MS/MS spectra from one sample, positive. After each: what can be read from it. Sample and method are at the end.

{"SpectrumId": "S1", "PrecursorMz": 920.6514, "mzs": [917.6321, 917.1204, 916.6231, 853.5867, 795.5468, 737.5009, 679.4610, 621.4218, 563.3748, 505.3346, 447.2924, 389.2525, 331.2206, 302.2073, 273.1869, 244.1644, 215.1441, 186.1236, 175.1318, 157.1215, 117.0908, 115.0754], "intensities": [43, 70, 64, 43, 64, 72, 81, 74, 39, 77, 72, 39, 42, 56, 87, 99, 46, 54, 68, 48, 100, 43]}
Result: Small ions: 117.0908 C6H13O2+, 115.0754 C6H11O2+. tR 9.1 min.

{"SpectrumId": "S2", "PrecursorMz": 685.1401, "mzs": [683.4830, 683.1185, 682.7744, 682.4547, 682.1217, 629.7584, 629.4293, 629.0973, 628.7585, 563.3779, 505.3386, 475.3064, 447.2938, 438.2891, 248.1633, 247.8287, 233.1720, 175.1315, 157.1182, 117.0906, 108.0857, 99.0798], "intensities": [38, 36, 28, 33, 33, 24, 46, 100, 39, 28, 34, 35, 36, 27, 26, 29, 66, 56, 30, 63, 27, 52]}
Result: Small ions: 117.0906 C6H13O2+. tR 9.2 min.

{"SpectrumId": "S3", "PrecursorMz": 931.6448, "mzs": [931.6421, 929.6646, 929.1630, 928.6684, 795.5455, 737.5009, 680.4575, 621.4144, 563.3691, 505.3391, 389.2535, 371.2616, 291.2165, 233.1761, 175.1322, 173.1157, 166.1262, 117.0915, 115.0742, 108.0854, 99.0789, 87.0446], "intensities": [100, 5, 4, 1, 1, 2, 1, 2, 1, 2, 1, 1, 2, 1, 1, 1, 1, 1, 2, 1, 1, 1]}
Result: Small ions: 117.0915 C6H13O2+. tR 9.1 min.

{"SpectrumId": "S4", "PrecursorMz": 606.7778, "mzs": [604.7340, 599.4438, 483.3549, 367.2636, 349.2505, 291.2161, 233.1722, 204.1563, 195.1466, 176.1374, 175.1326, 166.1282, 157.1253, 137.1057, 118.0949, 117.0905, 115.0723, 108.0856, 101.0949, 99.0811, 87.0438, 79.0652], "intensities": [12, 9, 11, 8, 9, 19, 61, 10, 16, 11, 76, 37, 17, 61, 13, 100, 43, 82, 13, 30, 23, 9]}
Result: Small ions: 87.0438 C4H7O2+. tR 9.2 min.

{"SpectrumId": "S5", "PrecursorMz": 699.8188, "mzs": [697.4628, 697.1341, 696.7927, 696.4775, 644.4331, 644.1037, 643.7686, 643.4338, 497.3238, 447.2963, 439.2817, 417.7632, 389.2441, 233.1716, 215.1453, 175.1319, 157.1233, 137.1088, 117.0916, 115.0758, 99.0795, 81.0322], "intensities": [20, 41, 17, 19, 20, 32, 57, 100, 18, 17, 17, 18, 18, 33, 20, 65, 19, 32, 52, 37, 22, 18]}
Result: Small ions: 115.0758 C6H11O2+. tR 9.1 min.

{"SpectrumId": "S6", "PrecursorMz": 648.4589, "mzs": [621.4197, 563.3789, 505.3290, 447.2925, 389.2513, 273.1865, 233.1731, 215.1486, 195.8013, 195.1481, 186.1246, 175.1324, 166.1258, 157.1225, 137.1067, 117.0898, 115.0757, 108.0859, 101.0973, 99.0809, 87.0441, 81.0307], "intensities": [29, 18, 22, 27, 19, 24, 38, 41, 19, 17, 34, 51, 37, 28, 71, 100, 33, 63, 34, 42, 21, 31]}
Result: Small ions: 157.1225 C9H17O2+, 137.1067 C8H13N2+, 115.0757 C6H11O2+, 99.0809 C6H11O+, 87.0441 C4H7O2+. tR 9.2 min.

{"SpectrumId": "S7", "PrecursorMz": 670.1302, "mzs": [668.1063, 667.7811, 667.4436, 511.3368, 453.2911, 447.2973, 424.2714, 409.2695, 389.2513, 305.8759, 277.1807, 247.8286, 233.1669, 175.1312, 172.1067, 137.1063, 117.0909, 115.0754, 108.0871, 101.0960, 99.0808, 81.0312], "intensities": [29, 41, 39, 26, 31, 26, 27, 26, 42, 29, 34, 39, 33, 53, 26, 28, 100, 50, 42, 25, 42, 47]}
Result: Small ions: 137.1063 C8H13N2+, 117.0909 C6H13O2+, 115.0754 C6H11O2+, 101.0960 C6H13O+, 99.0808 C6H11O+. tR 9.2 min.

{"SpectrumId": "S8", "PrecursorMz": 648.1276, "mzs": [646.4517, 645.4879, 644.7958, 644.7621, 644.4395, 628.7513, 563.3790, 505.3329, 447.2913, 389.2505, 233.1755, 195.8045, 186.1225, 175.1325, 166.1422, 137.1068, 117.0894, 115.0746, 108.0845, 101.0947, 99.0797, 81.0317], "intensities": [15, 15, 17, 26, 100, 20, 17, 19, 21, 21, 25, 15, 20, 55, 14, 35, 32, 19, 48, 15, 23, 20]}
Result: Small ions: 137.1068 C8H13N2+. tR 9.2 min.

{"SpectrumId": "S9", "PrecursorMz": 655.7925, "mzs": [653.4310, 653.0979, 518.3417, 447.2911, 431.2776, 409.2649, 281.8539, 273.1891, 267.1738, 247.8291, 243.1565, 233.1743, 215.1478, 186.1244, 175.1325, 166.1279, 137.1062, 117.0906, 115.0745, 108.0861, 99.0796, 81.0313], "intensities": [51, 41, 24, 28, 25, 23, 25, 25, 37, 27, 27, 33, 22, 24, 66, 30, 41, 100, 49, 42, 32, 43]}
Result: Small ions: 137.1062 C8H13N2+, 117.0906 C6H13O2+. tR 9.2 min.

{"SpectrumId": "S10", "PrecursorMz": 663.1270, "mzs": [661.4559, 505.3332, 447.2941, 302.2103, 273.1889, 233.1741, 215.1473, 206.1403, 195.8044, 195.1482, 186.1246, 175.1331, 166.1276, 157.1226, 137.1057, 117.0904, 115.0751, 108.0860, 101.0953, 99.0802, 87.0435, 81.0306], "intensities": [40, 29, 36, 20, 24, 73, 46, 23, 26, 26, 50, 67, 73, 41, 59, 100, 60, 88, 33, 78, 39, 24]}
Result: Small ions: 157.1226 C9H17O2+, 115.0751 C6H11O2+, 99.0802 C6H11O+, 87.0435 C4H7O2+. tR 9.2 min.

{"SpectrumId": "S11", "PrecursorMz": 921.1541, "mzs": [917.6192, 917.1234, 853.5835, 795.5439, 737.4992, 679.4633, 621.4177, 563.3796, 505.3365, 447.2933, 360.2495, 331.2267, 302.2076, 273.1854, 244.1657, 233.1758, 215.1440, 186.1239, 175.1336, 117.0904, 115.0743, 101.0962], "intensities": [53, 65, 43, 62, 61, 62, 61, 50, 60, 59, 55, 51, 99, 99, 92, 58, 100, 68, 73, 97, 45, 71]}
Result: Small ions: 101.0962 C6H13O+. tR 9.2 min.

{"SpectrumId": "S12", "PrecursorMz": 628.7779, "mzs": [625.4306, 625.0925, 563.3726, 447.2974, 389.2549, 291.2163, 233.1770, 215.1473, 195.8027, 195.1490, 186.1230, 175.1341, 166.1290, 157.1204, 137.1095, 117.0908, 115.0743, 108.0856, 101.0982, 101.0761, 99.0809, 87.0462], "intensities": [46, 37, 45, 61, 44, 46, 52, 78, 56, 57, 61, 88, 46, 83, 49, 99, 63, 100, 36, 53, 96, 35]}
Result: Small ions: 117.0908 C6H13O2+, 99.0809 C6H11O+. tR 9.1 min.

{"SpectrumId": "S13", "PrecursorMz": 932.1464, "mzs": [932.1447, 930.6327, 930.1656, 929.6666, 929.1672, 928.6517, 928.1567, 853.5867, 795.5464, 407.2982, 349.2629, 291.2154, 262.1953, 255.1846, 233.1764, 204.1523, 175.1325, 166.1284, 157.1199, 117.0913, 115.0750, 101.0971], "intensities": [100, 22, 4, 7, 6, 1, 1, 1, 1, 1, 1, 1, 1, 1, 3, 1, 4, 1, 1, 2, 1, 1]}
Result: Small ions: 117.0913 C6H13O2+, 115.0750 C6H11O2+. tR 9.1 min.

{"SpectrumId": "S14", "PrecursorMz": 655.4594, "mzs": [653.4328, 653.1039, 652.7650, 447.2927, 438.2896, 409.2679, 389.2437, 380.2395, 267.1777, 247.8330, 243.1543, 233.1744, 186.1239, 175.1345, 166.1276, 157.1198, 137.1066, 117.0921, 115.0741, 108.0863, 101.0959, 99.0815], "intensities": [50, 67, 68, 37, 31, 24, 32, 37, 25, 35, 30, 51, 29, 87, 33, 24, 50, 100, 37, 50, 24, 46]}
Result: Small ions: 137.1066 C8H13N2+, 101.0959 C6H13O+. tR 9.2 min.

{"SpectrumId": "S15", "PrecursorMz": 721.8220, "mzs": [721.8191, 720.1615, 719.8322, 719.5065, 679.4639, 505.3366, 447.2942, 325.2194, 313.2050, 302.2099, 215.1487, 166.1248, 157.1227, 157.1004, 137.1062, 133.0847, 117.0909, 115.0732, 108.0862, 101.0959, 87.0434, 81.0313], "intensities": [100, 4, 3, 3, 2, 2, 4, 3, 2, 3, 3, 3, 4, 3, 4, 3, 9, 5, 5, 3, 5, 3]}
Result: Small ions: 157.1004 C12H13+, 117.0909 C6H13O2+, 101.0959 C6H13O+, 87.0434 C4H7O2+. tR 9.1 min.

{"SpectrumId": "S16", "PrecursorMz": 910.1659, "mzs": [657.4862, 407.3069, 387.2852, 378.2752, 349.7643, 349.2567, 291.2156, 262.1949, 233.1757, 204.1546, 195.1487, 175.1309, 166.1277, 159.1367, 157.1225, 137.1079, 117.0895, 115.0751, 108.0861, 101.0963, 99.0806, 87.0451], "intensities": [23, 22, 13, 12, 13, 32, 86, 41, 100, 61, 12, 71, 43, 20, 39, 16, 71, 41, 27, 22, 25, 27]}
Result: Small ions: 157.1225 C9H17O2+, 115.0751 C6H11O2+, 101.0963 C6H13O+, 99.0806 C6H11O+. tR 9.2 min.

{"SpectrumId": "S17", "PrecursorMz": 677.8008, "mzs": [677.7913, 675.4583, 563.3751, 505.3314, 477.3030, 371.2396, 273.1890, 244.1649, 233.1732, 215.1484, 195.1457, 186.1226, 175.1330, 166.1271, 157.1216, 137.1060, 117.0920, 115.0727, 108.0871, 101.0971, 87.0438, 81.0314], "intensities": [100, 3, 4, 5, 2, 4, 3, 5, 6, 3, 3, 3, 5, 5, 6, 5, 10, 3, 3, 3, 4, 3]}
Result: Small ions: 87.0438 C4H7O2+. tR 9.1 min.

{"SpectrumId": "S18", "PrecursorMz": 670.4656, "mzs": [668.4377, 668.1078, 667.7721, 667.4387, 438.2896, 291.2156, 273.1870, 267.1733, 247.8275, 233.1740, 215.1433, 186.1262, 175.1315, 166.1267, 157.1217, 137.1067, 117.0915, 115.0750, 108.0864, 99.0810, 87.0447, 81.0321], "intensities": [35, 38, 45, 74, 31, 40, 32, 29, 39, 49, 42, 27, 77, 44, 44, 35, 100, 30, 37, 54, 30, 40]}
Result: Small ions: 157.1217 C9H17O2+, 137.1067 C8H13N2+, 117.0915 C6H13O2+, 115.0750 C6H11O2+. tR 9.2 min.

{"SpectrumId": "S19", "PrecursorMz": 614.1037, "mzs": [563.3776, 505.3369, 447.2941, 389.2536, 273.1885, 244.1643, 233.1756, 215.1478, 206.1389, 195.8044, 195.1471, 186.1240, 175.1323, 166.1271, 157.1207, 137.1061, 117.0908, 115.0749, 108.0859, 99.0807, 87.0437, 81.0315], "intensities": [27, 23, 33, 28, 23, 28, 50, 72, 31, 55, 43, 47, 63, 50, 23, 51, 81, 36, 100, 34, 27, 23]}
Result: Small ions: 117.0908 C6H13O2+, 115.0749 C6H11O2+, 99.0807 C6H11O+, 87.0437 C4H7O2+. tR 9.2 min.

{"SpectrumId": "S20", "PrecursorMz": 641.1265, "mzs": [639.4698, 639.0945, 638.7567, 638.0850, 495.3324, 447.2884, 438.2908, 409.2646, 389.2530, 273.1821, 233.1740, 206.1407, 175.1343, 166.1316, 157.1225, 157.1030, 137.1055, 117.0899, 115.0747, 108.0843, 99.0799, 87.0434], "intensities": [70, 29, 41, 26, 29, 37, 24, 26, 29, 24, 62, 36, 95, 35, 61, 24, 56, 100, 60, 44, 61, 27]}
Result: Small ions: 157.1225 C9H17O2+, 87.0434 C4H7O2+. tR 9.3 min.

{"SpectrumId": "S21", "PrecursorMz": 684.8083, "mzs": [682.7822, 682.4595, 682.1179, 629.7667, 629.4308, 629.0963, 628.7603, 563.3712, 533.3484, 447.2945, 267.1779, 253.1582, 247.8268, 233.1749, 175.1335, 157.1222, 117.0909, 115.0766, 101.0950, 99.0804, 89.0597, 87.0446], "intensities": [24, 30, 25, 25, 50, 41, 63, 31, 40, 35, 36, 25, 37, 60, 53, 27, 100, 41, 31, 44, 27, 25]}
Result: Small ions: 157.1222 C9H17O2+, 117.0909 C6H13O2+, 99.0804 C6H11O+, 89.0597 C4H9O2+. Commonly read as 89.0597 (polyethylene glycol unit), though other structures fit. tR 9.1 min.

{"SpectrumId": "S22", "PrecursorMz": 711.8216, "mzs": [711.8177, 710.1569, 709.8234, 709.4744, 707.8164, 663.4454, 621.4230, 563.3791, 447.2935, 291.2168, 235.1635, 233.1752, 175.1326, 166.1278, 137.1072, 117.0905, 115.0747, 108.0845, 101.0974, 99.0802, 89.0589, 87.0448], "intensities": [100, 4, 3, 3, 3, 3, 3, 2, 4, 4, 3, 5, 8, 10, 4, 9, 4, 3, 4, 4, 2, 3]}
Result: Small ions: 137.1072 C8H13N2+, 99.0802 C6H11O+, 89.0589 C4H9O2+. Commonly read as 89.0589 (polyethylene glycol unit), though other structures fit. tR 9.3 min.
